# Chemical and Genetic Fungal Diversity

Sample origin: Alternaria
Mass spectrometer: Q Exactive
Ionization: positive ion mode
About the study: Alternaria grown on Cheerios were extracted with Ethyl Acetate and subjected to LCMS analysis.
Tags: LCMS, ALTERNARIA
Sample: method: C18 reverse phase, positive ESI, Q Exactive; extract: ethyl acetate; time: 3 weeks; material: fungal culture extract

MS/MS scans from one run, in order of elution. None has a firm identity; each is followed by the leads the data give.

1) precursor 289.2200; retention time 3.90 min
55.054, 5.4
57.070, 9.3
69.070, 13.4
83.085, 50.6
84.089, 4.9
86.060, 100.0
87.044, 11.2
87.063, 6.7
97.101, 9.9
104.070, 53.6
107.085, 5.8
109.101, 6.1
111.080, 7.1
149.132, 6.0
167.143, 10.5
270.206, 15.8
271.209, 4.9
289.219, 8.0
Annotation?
By mass alone: 97.101 C7H13+, 87.044 C4H7O2+, 86.060 C4H8NO+, 83.085 C6H11+, 69.070 C5H9+, 57.070 C4H9+, 55.054 C4H7+. No confident formula. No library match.

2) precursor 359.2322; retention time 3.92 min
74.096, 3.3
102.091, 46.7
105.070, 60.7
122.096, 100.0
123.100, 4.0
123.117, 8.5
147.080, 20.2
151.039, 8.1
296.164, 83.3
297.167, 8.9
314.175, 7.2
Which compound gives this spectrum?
Best ion formula, uncertain: C21H31N2O3+. This ion alone may not settle the call. Estimated probability 0.58.
Assigned peaks: m/z 314.175 C19H24NO3+; m/z 296.164 C19H22NO2+; m/z 151.039 C8H7O3+; m/z 147.080 C10H11O+; m/z 123.117 C9H15+; m/z 122.096 C8H12N+; m/z 105.070 C8H9+; m/z 102.091 C5H12NO+

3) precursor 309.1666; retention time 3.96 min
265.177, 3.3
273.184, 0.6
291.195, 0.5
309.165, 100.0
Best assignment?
Best ion formula, uncertain: C15H26NaO5+. Estimated probability 0.83.
Assigned peaks: m/z 309.165 C15H26NaO5+ (precursor); m/z 265.177 C14H26NaO3+
